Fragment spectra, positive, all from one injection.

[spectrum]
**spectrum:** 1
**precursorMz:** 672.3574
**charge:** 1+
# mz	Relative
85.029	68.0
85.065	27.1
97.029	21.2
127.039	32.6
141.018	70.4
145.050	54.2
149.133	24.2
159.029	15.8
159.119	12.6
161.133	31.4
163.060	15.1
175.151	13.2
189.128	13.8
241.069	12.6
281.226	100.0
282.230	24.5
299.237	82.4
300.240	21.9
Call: Likely formula C33H50O13 ([M+NH4]+, ion C33H54NO13+). Class: Steroids and steroid derivatives. RT = 3.6 min.
Assigned peaks: 299.237: C21H31O+ | 281.226: C21H29+ | 189.128: C13H17O+ | 163.060: C6H11O5+ | 161.133: C12H17+ | 159.029: C6H7O5+ | 149.133: C11H17+ | 145.050: C6H9O4+ | 141.018: C6H5O4+ | 127.039: C6H7O3+ | 97.029: C5H5O2+ | 85.065: C5H9O+ | 85.029: C4H5O2+

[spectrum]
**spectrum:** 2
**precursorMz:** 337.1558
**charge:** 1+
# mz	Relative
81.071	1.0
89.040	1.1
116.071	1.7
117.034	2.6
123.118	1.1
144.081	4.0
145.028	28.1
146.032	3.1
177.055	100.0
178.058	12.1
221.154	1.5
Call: [M+H]+ of C20H20N2O3, probably COc1cc(C=CC(=O)NCCc2c[nH]c3ccccc23)ccc1O. RT = 3.9 min.
Assigned peaks: 177.055: C10H9O3+ feruloyl acylium | 145.028: C9H5O2+ | 144.081: C10H10N+
Ranked candidates for C20H20N2O3 [M+H]+: COc1cc(C=CC(=O)NCCc2c[nH]c3ccccc23)ccc1O: 76% | not listed: 24%

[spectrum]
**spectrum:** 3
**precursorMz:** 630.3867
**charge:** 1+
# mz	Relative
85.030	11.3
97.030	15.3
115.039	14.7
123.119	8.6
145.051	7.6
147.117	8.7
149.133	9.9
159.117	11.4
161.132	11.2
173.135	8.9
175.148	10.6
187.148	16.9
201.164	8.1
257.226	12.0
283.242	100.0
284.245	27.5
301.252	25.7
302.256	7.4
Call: By mass alone: 161.132 C12H17+, 159.117 C12H15+, 149.133 C11H17+, 147.117 C11H15+, 145.051 C7H5N4+, 115.039 C5H7O3+. RT = 3.5 min

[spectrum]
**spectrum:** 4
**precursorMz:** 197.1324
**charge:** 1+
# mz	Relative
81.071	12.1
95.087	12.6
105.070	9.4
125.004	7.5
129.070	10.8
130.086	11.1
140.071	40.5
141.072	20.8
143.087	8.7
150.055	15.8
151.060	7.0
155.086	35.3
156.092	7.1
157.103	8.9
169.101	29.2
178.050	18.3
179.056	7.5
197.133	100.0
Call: Composition C15H17+; not identified further. This ion alone may not settle the call. RT = 3.8 min

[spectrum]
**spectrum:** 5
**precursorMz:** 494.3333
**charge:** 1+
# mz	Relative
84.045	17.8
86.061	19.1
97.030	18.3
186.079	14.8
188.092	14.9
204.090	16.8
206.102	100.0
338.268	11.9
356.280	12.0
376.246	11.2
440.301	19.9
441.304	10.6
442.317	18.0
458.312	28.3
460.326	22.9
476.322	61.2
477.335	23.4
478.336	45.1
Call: Precursor loses 2 H2O to 458.312, 3 H2O to 440.301. By mass alone: 86.061 C4H8NO+, 84.045 C4H6NO+. Possible markers: 84.045 (glutamate or glutamine fragment). RT = 3.7 min

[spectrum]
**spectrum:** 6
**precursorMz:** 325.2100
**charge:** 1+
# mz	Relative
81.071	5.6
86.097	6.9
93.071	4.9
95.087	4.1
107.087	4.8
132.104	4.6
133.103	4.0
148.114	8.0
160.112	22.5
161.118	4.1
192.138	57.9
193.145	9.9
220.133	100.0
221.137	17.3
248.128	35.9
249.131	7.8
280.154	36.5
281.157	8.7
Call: By mass alone: 86.097 C5H12N+. RT = 4.0 min

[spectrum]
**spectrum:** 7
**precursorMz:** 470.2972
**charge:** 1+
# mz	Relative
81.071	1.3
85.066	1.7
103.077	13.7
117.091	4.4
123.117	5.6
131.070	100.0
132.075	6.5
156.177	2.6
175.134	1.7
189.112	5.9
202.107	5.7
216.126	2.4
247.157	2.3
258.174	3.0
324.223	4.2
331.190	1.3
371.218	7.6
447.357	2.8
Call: Tentative composition C21H44NO10+. RT = 3.7 min.
Assigned peaks: 202.107: C9H16NO4+ | 189.112: C9H17O4+ | 131.070: C6H11O3+ | 117.091: C6H13O2+

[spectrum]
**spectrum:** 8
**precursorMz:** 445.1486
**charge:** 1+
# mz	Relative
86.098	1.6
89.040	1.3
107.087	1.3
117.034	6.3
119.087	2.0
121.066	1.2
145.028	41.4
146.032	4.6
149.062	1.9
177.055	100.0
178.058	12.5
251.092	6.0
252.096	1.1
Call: Tentatively Diferuloyl glycerol, COc1cc(C=CC(=O)OCC(O)COC(=O)C=Cc2ccc(O)c(OC)c2)ccc1O (C23H24O9, [M+H]+). RT = 3.9 min.
Assigned peaks: 251.092: C13H15O5+ | 177.055: C10H9O3+ | 145.028: C9H5O2+ | 117.034: C8H5O+
Ranked candidates for C23H24O9 [M+H]+: Diferuloyl glycerol, COc1cc(C=CC(=O)OCC(O)COC(=O)C=Cc2ccc(O)c(OC)c2)ccc1O: 61% | 1,2-diferuloyl-glycerol, COc1cc(C=CC(=O)OCC(CO)OC(=O)C=Cc2ccc(O)c(OC)c2)ccc1O: 26% | not listed: 13%

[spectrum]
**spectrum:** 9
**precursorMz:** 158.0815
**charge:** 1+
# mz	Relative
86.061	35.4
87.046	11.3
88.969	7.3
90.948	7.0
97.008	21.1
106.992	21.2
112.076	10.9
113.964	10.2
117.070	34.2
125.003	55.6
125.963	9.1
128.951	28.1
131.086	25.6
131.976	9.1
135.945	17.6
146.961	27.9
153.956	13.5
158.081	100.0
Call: Tentative composition C7H12NO3+. This ion alone may not settle the call. Much of the strong signal is not assigned to this ion. RT = 3.5 min

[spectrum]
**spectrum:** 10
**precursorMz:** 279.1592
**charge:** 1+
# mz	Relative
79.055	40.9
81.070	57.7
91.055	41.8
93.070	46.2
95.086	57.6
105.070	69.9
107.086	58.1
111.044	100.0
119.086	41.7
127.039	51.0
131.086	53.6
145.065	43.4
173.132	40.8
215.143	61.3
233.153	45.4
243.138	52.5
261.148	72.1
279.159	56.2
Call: [M+H]+ of C16H22O4; a weak lead is 7-oxobrefeldin A, CC1CCCC=CC2CC(=O)CC2C(O)C=CC(=O)O1 or something close to it. RT = 3.8 min.
Assigned peaks: 279.159: C16H23O4+ (precursor) | 261.148: C16H21O3+ | 243.138: C16H19O2+ | 233.153: C15H21O2+ | 215.143: C15H19O+ | 173.132: C13H17+ | 145.065: C10H9O+ | 131.086: C10H11+ | 127.039: C6H7O3+ | 119.086: C9H11+ | 111.044: C6H7O2+ | 107.086: C8H11+ | 105.070: C8H9+ | 95.086: C7H11+ | 93.070: C7H9+ | 91.055: C7H7+ | 81.070: C6H9+ | 79.055: C6H7+
Ranked candidates for C16H22O4 [M+H]+: 7-oxobrefeldin A, CC1CCCC=CC2CC(=O)CC2C(O)C=CC(=O)O1: 42% | not listed: 58%

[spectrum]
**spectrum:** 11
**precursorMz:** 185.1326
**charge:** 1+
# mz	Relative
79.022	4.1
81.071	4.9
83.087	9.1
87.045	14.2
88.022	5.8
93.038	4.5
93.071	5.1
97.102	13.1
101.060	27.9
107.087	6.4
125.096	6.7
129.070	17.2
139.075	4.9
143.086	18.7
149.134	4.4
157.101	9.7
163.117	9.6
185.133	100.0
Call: Tentative composition C14H17+. RT = 3.6 min

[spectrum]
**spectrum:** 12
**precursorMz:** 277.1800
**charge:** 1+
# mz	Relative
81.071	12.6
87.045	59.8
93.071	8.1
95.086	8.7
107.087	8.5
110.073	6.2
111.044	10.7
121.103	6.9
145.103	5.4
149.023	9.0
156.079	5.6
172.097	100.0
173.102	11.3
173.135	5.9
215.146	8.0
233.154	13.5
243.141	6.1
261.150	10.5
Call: Likely formula C17H24O3 ([M+H]+, ion C17H25O3+). RT = 3.7 min

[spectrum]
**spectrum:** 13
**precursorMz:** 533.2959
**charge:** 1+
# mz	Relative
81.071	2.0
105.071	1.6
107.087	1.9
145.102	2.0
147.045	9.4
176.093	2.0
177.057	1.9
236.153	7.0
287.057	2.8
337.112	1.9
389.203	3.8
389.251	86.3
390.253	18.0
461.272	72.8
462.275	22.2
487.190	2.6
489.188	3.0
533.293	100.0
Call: Tentative composition C24H46NaO11+. This scan alone may not settle the call. RT = 4.0 min.
Assigned peaks: 533.293: C24H46NaO11+ (precursor) | 461.272: C21H42NaO9+ | 389.251: C18H38NaO7+ | 389.203: C15H33O11+ | 147.045: C9H7O2+

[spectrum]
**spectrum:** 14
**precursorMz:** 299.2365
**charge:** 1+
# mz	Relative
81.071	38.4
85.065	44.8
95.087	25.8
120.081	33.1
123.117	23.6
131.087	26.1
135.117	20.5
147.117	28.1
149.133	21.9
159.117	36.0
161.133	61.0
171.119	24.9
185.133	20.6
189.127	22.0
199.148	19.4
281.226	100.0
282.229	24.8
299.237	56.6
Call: Precursor loses H2O to 281.226. Ranked ion formulas (unconfirmed): C21H31O+ (score 0.93, explains 66%). Under C21H31O+: peaks explained: 281.226 C21H29+, 199.148 C15H19+, 189.127 C13H17O+, 185.133 C14H17+, 161.133 C12H17+, 159.117 C12H15+, 149.133 C11H17+, 147.117 C11H15+, 135.117 C10H15+, 85.065 C5H9O+. RT = 3.6 min

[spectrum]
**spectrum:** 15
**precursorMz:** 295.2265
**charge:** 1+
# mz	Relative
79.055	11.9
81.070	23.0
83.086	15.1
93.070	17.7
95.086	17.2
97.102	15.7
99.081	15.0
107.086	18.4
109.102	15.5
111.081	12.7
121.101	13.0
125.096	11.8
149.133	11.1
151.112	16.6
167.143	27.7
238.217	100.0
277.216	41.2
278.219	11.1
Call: Likely formula C18H30O3 ([M+H]+, ion C18H31O3+). RT = 3.8 min.
Assigned peaks: 277.216: C18H29O2+ | 167.143: C11H19O+ | 151.112: C10H15O+ | 149.133: C11H17+ | 125.096: C8H13O+ | 111.081: C7H11O+ | 109.102: C8H13+ | 107.086: C8H11+ | 99.081: C6H11O+ | 97.102: C7H13+ | 95.086: C7H11+ | 93.070: C7H9+ | 83.086: C6H11+ | 81.070: C6H9+ | 79.055: C6H7+

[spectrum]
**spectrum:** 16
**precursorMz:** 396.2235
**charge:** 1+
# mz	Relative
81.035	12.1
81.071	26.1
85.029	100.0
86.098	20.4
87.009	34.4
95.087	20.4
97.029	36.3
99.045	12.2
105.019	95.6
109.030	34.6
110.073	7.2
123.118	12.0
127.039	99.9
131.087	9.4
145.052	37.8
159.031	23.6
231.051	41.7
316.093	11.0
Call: Tentative composition C17H34NO9+. This ion alone may not settle the call. RT = 3.6 min.
Assigned peaks: 127.039: C6H7O3+ | 105.019: C3H5O4+ | 97.029: C5H5O2+ | 85.029: C4H5O2+

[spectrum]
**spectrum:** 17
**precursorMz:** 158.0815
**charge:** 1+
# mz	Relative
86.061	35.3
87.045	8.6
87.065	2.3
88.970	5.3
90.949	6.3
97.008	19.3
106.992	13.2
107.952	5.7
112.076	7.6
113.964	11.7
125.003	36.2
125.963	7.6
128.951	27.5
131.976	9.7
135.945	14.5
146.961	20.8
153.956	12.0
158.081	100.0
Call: Tentative composition C7H12NO3+. This ion alone may not settle the call. Much of the strong signal is not assigned to this ion. RT = 3.9 min

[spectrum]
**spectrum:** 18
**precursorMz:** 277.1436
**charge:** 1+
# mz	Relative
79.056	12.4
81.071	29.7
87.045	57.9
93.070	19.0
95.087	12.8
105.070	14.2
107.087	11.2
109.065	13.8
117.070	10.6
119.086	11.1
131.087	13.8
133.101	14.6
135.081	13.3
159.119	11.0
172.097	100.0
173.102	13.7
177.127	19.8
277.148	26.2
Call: Composition C16H21O4+; not identified further. RT = 3.5 min.
Assigned peaks: 177.127: C12H17O+ | 135.081: C9H11O+ | 133.101: C10H13+ | 119.086: C9H11+ | 117.070: C9H9+ | 109.065: C7H9O+ | 105.070: C8H9+ | 93.070: C7H9+ | 87.045: C4H7O2+ | 81.071: C6H9+

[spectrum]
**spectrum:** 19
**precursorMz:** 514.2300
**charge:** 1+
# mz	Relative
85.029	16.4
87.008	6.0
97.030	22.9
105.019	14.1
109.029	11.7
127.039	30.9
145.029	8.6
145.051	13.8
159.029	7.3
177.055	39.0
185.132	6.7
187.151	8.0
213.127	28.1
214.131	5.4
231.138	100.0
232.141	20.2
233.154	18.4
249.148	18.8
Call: Likely formula C24H32O11 ([M+NH4]+, ion C24H36NO11+). RT = 3.6 min.
Assigned peaks: 249.148: C15H21O3+ | 233.154: C15H21O2+ | 231.138: C15H19O2+ | 213.127: C15H17O+ | 185.132: C14H17+ | 177.055: C10H9O3+ | 159.029: C6H7O5+ | 145.029: C9H5O2+ | 127.039: C6H7O3+ | 109.029: C6H5O2+ | 105.019: C3H5O4+ | 87.008: C3H3O3+ | 85.029: C4H5O2+

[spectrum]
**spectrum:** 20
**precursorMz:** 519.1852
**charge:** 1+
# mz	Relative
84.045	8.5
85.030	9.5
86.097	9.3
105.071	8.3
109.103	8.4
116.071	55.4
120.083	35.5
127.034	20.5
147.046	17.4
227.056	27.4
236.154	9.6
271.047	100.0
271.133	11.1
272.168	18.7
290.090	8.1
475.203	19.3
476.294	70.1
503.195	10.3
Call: By mass alone: 116.071 C5H10NO2+. RT = 3.6 min

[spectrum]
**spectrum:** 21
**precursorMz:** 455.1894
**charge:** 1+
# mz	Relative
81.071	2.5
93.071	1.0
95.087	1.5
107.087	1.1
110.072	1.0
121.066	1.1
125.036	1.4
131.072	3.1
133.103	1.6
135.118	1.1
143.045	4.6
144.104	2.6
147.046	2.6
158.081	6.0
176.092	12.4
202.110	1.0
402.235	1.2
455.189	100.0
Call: Composition C20H32NaO10+; not identified further. This ion alone may not settle the call. RT = 3.5 min

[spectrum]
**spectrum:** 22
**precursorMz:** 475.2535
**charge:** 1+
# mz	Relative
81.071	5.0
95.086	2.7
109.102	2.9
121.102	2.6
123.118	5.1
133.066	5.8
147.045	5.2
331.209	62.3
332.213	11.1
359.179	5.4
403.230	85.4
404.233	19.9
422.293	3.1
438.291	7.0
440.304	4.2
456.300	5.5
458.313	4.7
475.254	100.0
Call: Tentative composition C21H40NaO10+. This ion alone may not settle the call. RT = 3.7 min.
Assigned peaks: 475.254: C21H40NaO10+ (precursor) | 403.230: C18H36NaO8+ | 331.209: C15H32NaO6+ | 147.045: C9H7O2+ | 133.066: C9H9O+ | 81.071: C6H9+

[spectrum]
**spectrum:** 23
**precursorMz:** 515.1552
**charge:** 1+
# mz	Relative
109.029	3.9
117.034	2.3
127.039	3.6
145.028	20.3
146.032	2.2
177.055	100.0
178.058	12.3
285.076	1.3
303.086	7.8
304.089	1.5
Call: Likely formula C26H26O11 ([M+H]+, ion C26H27O11+). Class: Cinnamic acids and derivatives. RT = 3.8 min.
Assigned peaks: 303.086: C16H15O6+ | 177.055: C10H9O3+ | 145.028: C9H5O2+
Ranked candidates for C26H28O12 [M+H-H2O]+: COc1cc(C=CC(=O)OC2C(O)C(O)C(O)C(OC(=O)C=Cc3ccc(O)c(OC)c3)C2O)ccc1O: 9% | COc1cc(C=CC(=O)OC2C(O)C(O)C(OC(=O)C=Cc3ccc(O)c(OC)c3)C(O)C2O)ccc1O: 6% | not listed: 85%

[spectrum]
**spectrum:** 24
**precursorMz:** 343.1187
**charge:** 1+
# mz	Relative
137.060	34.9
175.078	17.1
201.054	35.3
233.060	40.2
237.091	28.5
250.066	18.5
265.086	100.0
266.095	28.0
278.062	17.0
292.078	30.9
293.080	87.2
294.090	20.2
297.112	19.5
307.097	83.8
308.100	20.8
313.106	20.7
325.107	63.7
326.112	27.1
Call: Likely formula C19H18O6 ([M+H]+, ion C19H19O6+). RT = 3.9 min.
Assigned peaks: 325.107: C19H17O5+ | 307.097: C19H15O4+ | 297.112: C18H17O4+ | 294.090: C18H14O4+• | 293.080: C18H13O4+ | 266.095: C17H14O3+• | 265.086: C17H13O3+ | 237.091: C16H13O2+ | 233.060: C16H9O2+ | 201.054: C12H9O3+ | 137.060: C8H9O2+
Ranked candidates for C19H18O6 [M+H]+: Decarboxylated 8,5'-diferulic acid, COc1cc(C=Cc2cc(C=CC(=O)O)cc(OC)c2O)ccc1O: 10% | COc1cc(C=Cc2cc(O)c(OC)cc2C=CC(=O)O)ccc1O: 4% | not listed: 86%

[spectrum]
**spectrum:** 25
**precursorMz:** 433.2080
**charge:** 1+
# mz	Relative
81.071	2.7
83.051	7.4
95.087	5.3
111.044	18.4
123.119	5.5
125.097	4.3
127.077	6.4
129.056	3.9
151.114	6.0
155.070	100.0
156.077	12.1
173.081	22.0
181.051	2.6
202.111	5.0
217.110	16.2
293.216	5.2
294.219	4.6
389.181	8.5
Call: By mass alone: 111.044 C6H7O2+. Ranked ion formulas (unconfirmed): C21H29N4O6+ (score 0.13, explains 59%). RT = 4.0 min

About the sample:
Organism: Zea mays
MS platform: Q-Exactive
Sample: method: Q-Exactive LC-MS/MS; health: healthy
Dataset: 3D-Maize I
